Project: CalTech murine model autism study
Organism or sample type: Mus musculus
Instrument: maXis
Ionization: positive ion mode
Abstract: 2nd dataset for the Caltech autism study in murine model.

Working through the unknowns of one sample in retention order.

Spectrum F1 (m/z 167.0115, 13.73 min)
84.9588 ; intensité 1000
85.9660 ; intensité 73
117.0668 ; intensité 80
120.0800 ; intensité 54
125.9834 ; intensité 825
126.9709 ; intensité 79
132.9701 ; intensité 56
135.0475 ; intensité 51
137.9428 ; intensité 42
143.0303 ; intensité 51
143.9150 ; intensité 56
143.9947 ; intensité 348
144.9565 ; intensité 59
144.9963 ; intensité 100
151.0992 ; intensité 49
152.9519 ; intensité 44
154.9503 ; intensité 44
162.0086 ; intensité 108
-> Reads as calcium adduct ion (CaC5H7N2O2+).

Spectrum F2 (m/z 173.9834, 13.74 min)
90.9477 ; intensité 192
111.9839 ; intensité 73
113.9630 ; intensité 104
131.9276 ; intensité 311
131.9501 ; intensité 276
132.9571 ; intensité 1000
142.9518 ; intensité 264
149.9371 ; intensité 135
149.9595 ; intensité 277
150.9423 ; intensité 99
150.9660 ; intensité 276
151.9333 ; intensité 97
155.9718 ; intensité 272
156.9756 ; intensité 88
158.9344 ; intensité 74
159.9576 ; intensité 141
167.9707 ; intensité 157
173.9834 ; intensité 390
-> Likely inorganic or metal-containing ion.

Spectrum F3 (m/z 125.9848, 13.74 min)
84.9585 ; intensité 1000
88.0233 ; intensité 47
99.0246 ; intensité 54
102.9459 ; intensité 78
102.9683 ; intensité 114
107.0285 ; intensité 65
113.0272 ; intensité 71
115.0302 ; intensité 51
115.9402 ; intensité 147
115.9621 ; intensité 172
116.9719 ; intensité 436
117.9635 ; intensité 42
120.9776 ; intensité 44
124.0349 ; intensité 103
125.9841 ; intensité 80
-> Likely inorganic or metal-containing ion.

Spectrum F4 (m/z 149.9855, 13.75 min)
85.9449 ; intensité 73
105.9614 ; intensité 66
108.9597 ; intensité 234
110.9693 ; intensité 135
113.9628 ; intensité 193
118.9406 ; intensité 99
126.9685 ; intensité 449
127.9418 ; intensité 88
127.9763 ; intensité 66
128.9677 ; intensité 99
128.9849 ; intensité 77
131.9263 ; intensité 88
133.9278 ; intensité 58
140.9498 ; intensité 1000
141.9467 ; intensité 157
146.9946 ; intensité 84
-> Likely inorganic or metal-containing ion.

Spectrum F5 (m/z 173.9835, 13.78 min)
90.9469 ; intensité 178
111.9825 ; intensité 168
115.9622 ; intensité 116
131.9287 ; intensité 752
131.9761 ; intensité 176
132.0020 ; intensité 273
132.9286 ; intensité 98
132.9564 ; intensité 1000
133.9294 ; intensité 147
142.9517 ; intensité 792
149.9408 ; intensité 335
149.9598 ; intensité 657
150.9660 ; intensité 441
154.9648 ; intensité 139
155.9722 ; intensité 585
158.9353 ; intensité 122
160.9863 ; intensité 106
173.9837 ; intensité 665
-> Likely inorganic or metal-containing ion.

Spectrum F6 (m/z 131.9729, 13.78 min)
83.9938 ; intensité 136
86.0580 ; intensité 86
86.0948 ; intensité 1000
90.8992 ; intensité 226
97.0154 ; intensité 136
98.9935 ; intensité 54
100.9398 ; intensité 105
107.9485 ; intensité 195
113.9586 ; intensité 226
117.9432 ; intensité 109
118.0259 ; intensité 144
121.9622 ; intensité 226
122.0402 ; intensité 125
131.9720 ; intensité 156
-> Reads as iron adduct ion (FeC2H6NO2+). A better scan would help confirm this.

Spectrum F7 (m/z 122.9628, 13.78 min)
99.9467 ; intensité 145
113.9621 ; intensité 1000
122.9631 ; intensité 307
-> Likely inorganic or metal-containing ion.

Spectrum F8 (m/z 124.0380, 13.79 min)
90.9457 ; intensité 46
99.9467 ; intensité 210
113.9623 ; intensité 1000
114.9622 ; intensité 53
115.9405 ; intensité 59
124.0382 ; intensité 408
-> Likely inorganic or metal-containing ion.

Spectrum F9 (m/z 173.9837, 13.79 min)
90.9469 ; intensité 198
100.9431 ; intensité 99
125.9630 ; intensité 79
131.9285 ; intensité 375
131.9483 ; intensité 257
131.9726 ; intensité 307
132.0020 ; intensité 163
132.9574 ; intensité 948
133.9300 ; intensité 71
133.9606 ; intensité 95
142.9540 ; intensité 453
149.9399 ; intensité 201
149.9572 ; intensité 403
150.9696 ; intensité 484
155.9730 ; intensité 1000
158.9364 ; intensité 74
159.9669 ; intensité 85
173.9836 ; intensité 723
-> Likely inorganic or metal-containing ion.

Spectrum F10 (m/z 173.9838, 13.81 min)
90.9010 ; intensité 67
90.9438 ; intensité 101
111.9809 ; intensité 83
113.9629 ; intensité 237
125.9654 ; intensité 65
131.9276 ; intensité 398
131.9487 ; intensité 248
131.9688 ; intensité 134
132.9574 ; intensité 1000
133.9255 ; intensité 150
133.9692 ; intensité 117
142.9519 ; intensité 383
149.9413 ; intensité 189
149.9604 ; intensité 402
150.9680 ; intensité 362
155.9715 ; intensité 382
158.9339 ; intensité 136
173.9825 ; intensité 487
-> Likely inorganic or metal-containing ion.

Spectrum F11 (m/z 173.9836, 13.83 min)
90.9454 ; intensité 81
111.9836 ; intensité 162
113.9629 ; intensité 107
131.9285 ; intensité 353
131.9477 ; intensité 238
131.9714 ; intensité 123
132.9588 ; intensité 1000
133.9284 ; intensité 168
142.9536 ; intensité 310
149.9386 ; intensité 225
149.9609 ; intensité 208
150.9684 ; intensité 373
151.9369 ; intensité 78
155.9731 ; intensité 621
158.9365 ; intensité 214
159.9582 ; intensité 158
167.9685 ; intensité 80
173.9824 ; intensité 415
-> Likely inorganic or metal-containing ion.

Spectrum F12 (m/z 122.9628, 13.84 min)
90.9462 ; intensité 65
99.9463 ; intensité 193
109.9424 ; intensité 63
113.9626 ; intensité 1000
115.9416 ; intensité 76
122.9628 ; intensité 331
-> Likely inorganic or metal-containing ion.

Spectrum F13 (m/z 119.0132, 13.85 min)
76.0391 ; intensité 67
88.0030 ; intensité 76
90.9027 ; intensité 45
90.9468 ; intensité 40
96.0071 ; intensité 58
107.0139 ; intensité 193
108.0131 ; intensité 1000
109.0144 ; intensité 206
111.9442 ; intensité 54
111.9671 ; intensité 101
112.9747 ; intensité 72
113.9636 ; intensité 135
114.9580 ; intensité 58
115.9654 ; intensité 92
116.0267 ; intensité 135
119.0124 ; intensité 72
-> Not annotated.

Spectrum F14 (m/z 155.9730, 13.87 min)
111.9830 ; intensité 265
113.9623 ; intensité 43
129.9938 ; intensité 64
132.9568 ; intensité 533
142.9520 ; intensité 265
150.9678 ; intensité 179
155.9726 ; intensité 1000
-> Likely inorganic or metal-containing ion.

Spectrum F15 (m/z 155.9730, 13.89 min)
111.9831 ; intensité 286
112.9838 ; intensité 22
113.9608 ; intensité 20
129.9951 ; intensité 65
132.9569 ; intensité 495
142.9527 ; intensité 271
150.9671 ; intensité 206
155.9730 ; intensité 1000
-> Likely inorganic or metal-containing ion.

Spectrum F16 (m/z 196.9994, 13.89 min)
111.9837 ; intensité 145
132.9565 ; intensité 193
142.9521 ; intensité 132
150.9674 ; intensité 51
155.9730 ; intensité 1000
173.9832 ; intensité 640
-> Likely inorganic or metal-containing ion.

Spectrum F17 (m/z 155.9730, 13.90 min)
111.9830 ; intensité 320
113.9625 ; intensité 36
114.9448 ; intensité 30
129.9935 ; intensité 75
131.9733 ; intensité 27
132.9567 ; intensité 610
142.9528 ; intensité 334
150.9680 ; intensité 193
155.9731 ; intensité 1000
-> Likely inorganic or metal-containing ion.

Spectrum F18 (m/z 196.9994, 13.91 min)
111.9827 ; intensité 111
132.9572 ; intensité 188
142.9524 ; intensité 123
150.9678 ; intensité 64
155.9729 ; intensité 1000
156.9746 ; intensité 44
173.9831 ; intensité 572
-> Likely inorganic or metal-containing ion.

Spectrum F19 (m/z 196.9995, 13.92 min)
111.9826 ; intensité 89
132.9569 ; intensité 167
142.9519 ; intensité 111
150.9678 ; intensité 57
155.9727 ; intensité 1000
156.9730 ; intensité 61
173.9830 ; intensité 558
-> Likely inorganic or metal-containing ion.

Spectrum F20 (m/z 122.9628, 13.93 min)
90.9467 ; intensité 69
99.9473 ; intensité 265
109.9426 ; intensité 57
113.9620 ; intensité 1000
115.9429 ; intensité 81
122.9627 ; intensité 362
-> Likely inorganic or metal-containing ion.

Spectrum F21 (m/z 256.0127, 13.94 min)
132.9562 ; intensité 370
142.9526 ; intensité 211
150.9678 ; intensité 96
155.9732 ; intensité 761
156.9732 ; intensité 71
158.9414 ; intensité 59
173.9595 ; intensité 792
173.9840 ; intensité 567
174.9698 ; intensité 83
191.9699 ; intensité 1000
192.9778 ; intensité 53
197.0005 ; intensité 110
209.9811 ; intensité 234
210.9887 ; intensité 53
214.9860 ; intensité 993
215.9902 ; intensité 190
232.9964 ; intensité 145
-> Likely inorganic or metal-containing ion.

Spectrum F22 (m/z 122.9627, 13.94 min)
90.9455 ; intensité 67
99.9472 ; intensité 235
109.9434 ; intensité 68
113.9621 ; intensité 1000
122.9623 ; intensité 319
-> Likely inorganic or metal-containing ion.

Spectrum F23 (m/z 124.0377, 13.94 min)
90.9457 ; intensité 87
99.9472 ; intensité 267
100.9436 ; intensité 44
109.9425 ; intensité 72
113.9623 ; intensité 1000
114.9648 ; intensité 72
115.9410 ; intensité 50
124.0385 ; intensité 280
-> Likely inorganic or metal-containing ion.

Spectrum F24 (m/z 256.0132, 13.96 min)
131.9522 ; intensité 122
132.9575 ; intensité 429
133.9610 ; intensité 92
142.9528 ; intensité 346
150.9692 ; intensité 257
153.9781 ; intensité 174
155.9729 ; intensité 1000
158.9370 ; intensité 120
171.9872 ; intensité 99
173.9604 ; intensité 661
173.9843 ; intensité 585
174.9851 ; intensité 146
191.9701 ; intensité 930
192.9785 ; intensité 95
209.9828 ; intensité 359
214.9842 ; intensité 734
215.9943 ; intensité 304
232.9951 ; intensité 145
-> Likely inorganic or metal-containing ion.

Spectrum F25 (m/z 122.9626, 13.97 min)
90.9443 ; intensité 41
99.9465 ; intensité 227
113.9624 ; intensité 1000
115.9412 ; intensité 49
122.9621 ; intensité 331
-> Likely inorganic or metal-containing ion.
